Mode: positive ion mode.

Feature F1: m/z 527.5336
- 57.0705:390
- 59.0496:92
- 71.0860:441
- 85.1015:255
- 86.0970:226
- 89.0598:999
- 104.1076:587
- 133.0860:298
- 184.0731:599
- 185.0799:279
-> Fragments with one fitting formula: 104.1076 C5H14NO+, 89.0598 C4H9O2+, 86.0970 C5H12N+, 85.1015 C6H13+, 71.0860 C5H11+, 59.0496 C3H7O+, 57.0705 C4H9+. Possible markers: 104.1076 (choline), 89.0598 (polyethylene glycol unit).

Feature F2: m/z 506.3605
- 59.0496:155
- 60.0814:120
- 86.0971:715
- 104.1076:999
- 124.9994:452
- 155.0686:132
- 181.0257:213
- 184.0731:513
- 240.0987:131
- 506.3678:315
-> Likely formula C26H52NO6P ([M+H]+, ion C26H53NO6P+). Class: Glycerophospholipids.
Peak assignments: 506.3678: precursor | 124.9994: C2H6O4P+ | 104.1076: C5H14NO+ | 86.0971: C5H12N+ | 60.0814: C3H10N+ | 59.0496: C3H7O+

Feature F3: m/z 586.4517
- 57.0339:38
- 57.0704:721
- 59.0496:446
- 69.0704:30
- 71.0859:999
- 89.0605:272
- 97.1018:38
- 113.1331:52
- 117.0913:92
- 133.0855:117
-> [M+NH4]+ of C29H60O10; a weak lead is CCCCCCCCCCCOCCOCCOCCOCCOCCOCCOCCOCCOCCO or something close to it. Class: Organooxygen compounds.
Peak assignments: 133.0855: C6H13O3+ | 117.0913: C6H13O2+ | 113.1331: C8H17+ | 89.0605: C4H9O2+ | 71.0859: C5H11+ | 59.0496: C3H7O+ | 57.0704: C4H9+

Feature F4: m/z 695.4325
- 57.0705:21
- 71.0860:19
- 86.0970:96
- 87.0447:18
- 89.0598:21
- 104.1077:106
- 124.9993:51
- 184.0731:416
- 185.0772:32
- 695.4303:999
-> Fragments with one fitting formula: 104.1077 C5H14NO+, 86.0970 C5H12N+, 57.0705 C4H9+. Possible markers: 104.1077 (choline).

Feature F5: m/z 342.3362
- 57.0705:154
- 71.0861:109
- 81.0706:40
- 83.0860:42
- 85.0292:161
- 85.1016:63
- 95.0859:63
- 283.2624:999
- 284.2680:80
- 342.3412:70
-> The ion is C21H44NO2+.

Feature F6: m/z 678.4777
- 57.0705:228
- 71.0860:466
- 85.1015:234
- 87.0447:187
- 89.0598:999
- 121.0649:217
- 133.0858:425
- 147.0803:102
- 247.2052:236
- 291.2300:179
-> [M+NH4]+ of C35H64O11; a weak lead is CC(C)CCCCCCc1ccc(OCCOCCOCCOCCOCCOCCOCCOCCOCCOCCO)cc1 or something close to it. Class: Phenol ethers.
Chance of each structure for C35H64O11 [M+NH4]+: CCCCCCCCCc1ccc(OCCOCCOCCOCCOCCOCCOCCOCCOCCOCCO)cc1, p=0.29 | CCCCCCC(C)(C)c1ccc(OCCOCCOCCOCCOCCOCCOCCOCCOCCOCCO)cc1, p=0.14 | CC(C)C(C)CC(C)(C)c1ccc(OCCOCCOCCOCCOCCOCCOCCOCCOCCOCCO)cc1, p=0.06 | CC(C)CCCCCCc1ccc(OCCOCCOCCOCCOCCOCCOCCOCCOCCOCCO)cc1, p=0.03 | not listed, p=0.48
Peak assignments: 147.0803: C10H11O+ | 133.0858: C6H13O3+ | 121.0649: C8H9O+ | 89.0598: C4H9O2+ | 87.0447: C4H7O2+ | 85.1015: C6H13+ | 71.0860: C5H11+ | 57.0705: C4H9+

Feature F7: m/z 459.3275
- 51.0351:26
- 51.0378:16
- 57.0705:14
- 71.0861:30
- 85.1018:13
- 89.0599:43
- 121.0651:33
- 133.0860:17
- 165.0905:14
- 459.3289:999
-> Likely formula C23H48O7 ([M+Na]+, ion C23H48NaO7+). Class: Organooxygen compounds. This ion alone may not settle the call.
Peak assignments: 459.3289: precursor | 133.0860: C6H13O3+ | 121.0651: C8H9O+ | 89.0599: C4H9O2+ | 85.1018: C6H13+ | 71.0861: C5H11+ | 57.0705: C4H9+

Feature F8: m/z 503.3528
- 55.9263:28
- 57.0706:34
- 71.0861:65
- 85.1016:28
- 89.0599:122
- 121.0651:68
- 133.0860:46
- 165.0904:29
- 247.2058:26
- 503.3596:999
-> Likely formula C25H52O8 ([M+Na]+, ion C25H52NaO8+). This ion alone may not settle the call.
Peak assignments: 503.3596: precursor | 247.2058: C17H27O+ | 133.0860: C6H13O3+ | 121.0651: C8H9O+ | 89.0599: C4H9O2+ | 85.1016: C6H13+ | 71.0861: C5H11+ | 57.0706: C4H9+

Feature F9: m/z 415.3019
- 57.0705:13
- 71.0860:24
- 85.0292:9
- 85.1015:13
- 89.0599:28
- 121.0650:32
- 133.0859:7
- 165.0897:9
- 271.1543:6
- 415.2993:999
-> Fragments with one fitting formula: 121.0650 C8H9O+, 89.0599 C4H9O2+, 85.1015 C6H13+, 85.0292 C4H5O2+, 71.0860 C5H11+, 57.0705 C4H9+. Possible markers: 89.0599 (polyethylene glycol unit).

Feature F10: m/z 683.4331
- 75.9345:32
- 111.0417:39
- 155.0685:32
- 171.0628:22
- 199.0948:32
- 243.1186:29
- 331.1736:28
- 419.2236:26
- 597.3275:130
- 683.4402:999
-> Likely formula C35H64O11 ([M+Na]+, ion C35H64NaO11+).
Peak assignments: 683.4402: precursor | 597.3275: C29H50NaO11+ loss of C6H14 | 331.1736: C14H28NaO7+ | 243.1186: C19H15+ | 199.0948: C8H16NaO4+ | 171.0628: C6H12NaO4+ | 155.0685: C6H12NaO3+ | 111.0417: C4H8NaO2+

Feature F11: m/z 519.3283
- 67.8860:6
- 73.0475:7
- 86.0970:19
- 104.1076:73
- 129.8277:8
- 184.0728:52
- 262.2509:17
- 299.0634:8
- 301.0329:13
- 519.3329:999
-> Fragments with one fitting formula: 104.1076 C5H14NO+, 86.0970 C5H12N+. Possible markers: 104.1076 (choline).

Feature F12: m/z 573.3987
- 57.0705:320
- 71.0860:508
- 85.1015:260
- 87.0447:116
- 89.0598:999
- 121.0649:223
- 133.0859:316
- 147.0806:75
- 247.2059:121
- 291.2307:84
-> [M+H]+ of C31H56O9; a weak lead is CCCCCCCCCc1ccc(OCCOCCOCCOCCOCCOCCOCCOCCO)cc1 or something close to it. Class: Phenol ethers.
Chance of each structure for C31H56O9 [M+H]+: CCCCCCCCCc1ccc(OCCOCCOCCOCCOCCOCCOCCOCCO)cc1, p=0.36 | CCCCCCC(C)(C)c1ccc(OCCOCCOCCOCCOCCOCCOCCOCCO)cc1, p=0.04 | CCCCC(CCCC)c1ccc(OCCOCCOCCOCCOCCOCCOCCOCCO)cc1, p=0.03 | not listed, p=0.57
Peak assignments: 247.2059: C17H27O+ | 147.0806: C10H11O+ | 121.0649: C8H9O+ | 87.0447: C4H7O2+ | 85.1015: C6H13+ | 71.0860: C5H11+ | 57.0705: C4H9+

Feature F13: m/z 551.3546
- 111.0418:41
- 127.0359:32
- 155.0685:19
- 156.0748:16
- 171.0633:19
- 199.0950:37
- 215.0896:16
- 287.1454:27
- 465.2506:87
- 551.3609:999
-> Likely formula C29H52O8 ([M+Na]+, ion C29H52NaO8+).

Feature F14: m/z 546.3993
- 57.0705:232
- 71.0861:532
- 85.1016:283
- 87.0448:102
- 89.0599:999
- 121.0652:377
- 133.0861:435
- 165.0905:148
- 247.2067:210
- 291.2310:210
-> [M+NH4]+ of C29H52O8; best candidate, uncertain: CCCCCCCCCc1ccc(OCCOCCOCCOCCOCCOCCOCCO)cc1. Class: Phenol ethers.
Chance of each structure for C29H52O8 [M+NH4]+: CCCCCCCCCc1ccc(OCCOCCOCCOCCOCCOCCOCCO)cc1, p=0.54 | CCCCCCC(C)(C)c1ccc(OCCOCCOCCOCCOCCOCCOCCO)cc1, p=0.09 | CCC(C)CCC(CC)c1ccc(OCCOCCOCCOCCOCCOCCOCCO)cc1, p=0.04 | not listed, p=0.33
Peak assignments: 247.2067: C17H27O+ | 121.0652: C8H9O+ | 87.0448: C4H7O2+ | 85.1016: C6H13+ | 71.0861: C5H11+ | 57.0705: C4H9+

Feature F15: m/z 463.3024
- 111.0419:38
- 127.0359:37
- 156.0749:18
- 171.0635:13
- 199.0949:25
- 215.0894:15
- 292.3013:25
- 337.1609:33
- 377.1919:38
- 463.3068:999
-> Likely formula C25H44O6 ([M+Na]+, ion C25H44NaO6+).

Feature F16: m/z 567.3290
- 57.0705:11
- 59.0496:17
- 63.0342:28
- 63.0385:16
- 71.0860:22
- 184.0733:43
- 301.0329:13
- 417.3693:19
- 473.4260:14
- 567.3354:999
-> Fragments with one fitting formula: 71.0860 C5H11+, 59.0496 C3H7O+, 57.0705 C4H9+.

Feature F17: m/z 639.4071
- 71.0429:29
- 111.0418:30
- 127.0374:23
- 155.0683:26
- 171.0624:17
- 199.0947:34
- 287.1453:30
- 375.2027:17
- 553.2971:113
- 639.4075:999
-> Likely formula C33H60O10 ([M+Na]+, ion C33H60NaO10+).

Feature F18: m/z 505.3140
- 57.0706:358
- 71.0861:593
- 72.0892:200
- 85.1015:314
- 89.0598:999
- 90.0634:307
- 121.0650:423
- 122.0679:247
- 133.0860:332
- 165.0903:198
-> Fragments with one fitting formula: 121.0650 C8H9O+, 89.0598 C4H9O2+, 85.1015 C6H13+, 71.0861 C5H11+, 57.0706 C4H9+. Possible markers: 89.0598 (polyethylene glycol unit).

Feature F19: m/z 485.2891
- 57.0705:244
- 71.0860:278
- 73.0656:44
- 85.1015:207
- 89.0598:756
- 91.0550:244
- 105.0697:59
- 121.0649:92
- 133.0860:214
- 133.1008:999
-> [M+H]+ of C29H40O6; best candidate, uncertain: CCCc1ccc(C2OC(C(O)CO)C3OC(c4ccc(CCC)cc4)OC(CCC)C3O2)cc1. Class: Benzene and substituted derivatives.
Chance of each structure for C29H40O6 [M+H]+: CCCc1ccc(C2OC(C(O)CO)C3OC(c4ccc(CCC)cc4)OC(CCC)C3O2)cc1, p=0.64 | not listed, p=0.36
Peak assignments: 133.1008: C10H13+ | 121.0649: C8H9O+ | 105.0697: C8H9+ | 91.0550: C7H7+ | 85.1015: C6H13+ | 73.0656: C4H9O+ | 71.0860: C5H11+ | 57.0705: C4H9+

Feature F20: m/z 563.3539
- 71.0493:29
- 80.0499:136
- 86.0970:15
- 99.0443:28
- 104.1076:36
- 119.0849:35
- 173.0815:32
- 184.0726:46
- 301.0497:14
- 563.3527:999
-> Fragments with one fitting formula: 104.1076 C5H14NO+, 99.0443 C5H7O2+, 86.0970 C5H12N+, 80.0499 C5H6N+, 71.0493 C4H7O+. Possible markers: 104.1076 (choline).

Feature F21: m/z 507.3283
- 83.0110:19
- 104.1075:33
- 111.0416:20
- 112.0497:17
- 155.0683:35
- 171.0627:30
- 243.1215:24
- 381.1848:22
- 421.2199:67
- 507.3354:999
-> Fragments with one fitting formula: 104.1075 C5H14NO+. Possible markers: 104.1075 (choline).

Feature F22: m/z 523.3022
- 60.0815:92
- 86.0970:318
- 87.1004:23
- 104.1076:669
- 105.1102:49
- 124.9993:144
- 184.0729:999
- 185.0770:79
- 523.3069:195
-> Fragments with one fitting formula: 104.1076 C5H14NO+, 86.0970 C5H12N+, 60.0815 C3H10N+. Possible markers: 104.1076 (choline).

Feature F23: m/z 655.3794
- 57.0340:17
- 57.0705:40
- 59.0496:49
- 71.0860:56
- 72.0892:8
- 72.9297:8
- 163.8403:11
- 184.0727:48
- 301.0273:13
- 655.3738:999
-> Fragments with one fitting formula: 71.0860 C5H11+, 59.0496 C3H7O+, 57.0705 C4H9+, 57.0340 C3H5O+.

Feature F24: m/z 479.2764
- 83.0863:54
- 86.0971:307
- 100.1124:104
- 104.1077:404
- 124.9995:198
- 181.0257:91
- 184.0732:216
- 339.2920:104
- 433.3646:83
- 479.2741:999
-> Fragments with one fitting formula: 104.1077 C5H14NO+, 100.1124 C6H14N+, 86.0971 C5H12N+, 83.0863 C6H11+. Possible markers: 104.1077 (choline).

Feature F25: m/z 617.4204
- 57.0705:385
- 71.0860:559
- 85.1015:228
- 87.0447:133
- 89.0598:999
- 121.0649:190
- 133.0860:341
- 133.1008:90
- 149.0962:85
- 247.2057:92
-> Fragments with one fitting formula: 121.0649 C8H9O+, 89.0598 C4H9O2+, 87.0447 C4H7O2+, 85.1015 C6H13+, 71.0860 C5H11+, 57.0705 C4H9+. Possible markers: 89.0598 (polyethylene glycol unit).

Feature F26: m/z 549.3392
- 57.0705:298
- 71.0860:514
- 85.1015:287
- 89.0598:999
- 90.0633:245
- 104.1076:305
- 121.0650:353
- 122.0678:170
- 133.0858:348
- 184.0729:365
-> Fragments with one fitting formula: 121.0650 C8H9O+, 104.1076 C5H14NO+, 89.0598 C4H9O2+, 85.1015 C6H13+, 71.0860 C5H11+, 57.0705 C4H9+. Possible markers: 104.1076 (choline), 89.0598 (polyethylene glycol unit).

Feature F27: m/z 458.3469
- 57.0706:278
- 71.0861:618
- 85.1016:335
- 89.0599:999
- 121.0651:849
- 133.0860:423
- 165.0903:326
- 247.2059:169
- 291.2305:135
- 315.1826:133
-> [M+NH4]+ of C25H44O6; a weak lead is CCCCCCCCCc1ccc(OCCOCCOCCOCCOCCO)cc1 or something close to it. Class: Benzene and substituted derivatives.
Chance of each structure for C25H44O6 [M+NH4]+: CCCCCCCCCc1ccc(OCCOCCOCCOCCOCCO)cc1, p=0.17 | CCCCCCC(C)(C)c1ccc(OCCOCCOCCOCCOCCO)cc1, p=0.13 | not listed, p=0.70
Peak assignments: 315.1826: C16H27O6+ | 247.2059: C17H27O+ | 121.0651: C8H9O+ | 85.1016: C6H13+ | 71.0861: C5H11+ | 57.0706: C4H9+

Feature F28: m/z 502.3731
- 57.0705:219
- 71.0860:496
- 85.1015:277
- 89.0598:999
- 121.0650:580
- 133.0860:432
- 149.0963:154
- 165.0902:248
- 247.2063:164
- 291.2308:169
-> [M+NH4]+ of C27H48O7; a weak lead is CCCCCCCCCc1ccc(OCCOCCOCCOCCOCCOCCO)cc1 or something close to it. Class: Phenol ethers.
Chance of each structure for C27H48O7 [M+NH4]+: CCCCCCCCCc1ccc(OCCOCCOCCOCCOCCOCCO)cc1, p=0.41 | CCCCCCC(C)(C)c1ccc(OCCOCCOCCOCCOCCOCCO)cc1, p=0.15 | CCCCCCCCCc1ccccc1OCCOCCOCCOCCOCCOCCO, p=0.05 | not listed, p=0.39
Peak assignments: 247.2063: C17H27O+ | 149.0963: C10H13O+ | 121.0650: C8H9O+ | 85.1015: C6H13+ | 71.0860: C5H11+ | 57.0705: C4H9+

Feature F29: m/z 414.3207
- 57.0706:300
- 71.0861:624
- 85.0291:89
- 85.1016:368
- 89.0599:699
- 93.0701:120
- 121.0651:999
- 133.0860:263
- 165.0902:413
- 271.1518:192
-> [M+NH4]+ of C23H40O5; a weak lead is nonoxynol 4, CCCCCCCCCc1ccc(OCCOCCOCCOCCO)cc1 or something close to it.
Chance of each structure for C23H40O5 [M+NH4]+: CCCCCCC(C)(C)c1ccc(OCCOCCOCCOCCO)cc1, p=0.30 | nonoxynol 4, CCCCCCCCCc1ccc(OCCOCCOCCOCCO)cc1, p=0.15 | not listed, p=0.55
Peak assignments: 121.0651: C8H9O+ | 93.0701: C7H9+ | 85.1016: C6H13+ | 85.0291: C4H5O2+ | 71.0861: C5H11+ | 57.0706: C4H9+

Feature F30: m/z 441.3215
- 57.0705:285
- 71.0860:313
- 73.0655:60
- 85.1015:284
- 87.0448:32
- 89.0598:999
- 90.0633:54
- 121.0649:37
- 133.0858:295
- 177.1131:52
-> Ion formula probably C25H45O6+. This ion alone may not settle the call.
Peak assignments: 85.1015: C6H13+ | 73.0655: C4H9O+ | 71.0860: C5H11+ | 57.0705: C4H9+

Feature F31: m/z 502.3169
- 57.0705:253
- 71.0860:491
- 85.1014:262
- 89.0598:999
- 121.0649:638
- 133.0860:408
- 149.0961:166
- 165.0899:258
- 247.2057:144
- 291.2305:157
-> [M+NH4]+ of C29H40O6; a weak lead is CCCc1ccc(C2OC(C(O)CO)C3OC(c4ccc(CCC)cc4)OC(CCC)C3O2)cc1 or something close to it.
Chance of each structure for C29H40O6 [M+NH4]+: CCCc1ccc(C2OC(C(O)CO)C3OC(c4ccc(CCC)cc4)OC(CCC)C3O2)cc1, p=0.23 | not listed, p=0.77
Peak assignments: 247.2057: C17H27O+ | 149.0961: C10H13O+ | 121.0649: C8H9O+ | 85.1014: C6H13+ | 71.0860: C5H11+ | 57.0705: C4H9+

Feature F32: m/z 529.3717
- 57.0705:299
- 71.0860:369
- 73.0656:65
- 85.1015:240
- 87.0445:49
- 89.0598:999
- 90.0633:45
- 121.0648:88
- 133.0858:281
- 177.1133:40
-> [M+H]+ of C29H52O8; a weak lead is CCCCCCCCCc1ccc(OCCOCCOCCOCCOCCOCCOCCO)cc1 or something close to it. Class: Phenol ethers.
Chance of each structure for C29H52O8 [M+H]+: CCCCCCCCCc1ccc(OCCOCCOCCOCCOCCOCCOCCO)cc1, p=0.43 | CCCCCCC(C)(C)c1ccc(OCCOCCOCCOCCOCCOCCOCCO)cc1, p=0.05 | CCCCCCCCCc1ccccc1OCCOCCOCCOCCOCCOCCOCCO, p=0.03 | not listed, p=0.49
Peak assignments: 121.0648: C8H9O+ | 87.0445: C4H7O2+ | 85.1015: C6H13+ | 73.0656: C4H9O+ | 71.0860: C5H11+ | 57.0705: C4H9+

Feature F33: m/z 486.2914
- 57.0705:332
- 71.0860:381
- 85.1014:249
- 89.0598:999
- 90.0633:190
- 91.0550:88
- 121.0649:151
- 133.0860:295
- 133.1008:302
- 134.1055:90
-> [M+H]+ of C29H40O6; a weak lead is CCCc1ccc(C2OC(C(O)CO)C3OC(c4ccc(CCC)cc4)OC(CCC)C3O2)cc1 or something close to it. What was isolated is the M+1 isotope of that ion.

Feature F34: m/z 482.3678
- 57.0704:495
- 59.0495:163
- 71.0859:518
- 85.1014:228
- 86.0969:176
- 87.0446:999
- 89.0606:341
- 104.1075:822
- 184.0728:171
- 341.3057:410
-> Tentative formulas, best first: C24H52NO8+, score 0.60. Assuming C24H52NO8+: fragments: 341.3057 C21H41O3+, 89.0606 C4H9O2+, 87.0446 C4H7O2+, 85.1014 C6H13+, 71.0859 C5H11+, 59.0495 C3H7O+, 57.0704 C4H9+.

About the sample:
Organism listed for the study: Rattus norvegicus
Acquired on: Thermo Q Exactive HF-X Orbitrap
Method: positive ion mode, reversed phase HSS T3
Run details: material: Rat H9C2 cell line; chromatography: Reversed phase; ACQUITY UPLC HSS T3 (100 x 2.1mm,1.8um)
Data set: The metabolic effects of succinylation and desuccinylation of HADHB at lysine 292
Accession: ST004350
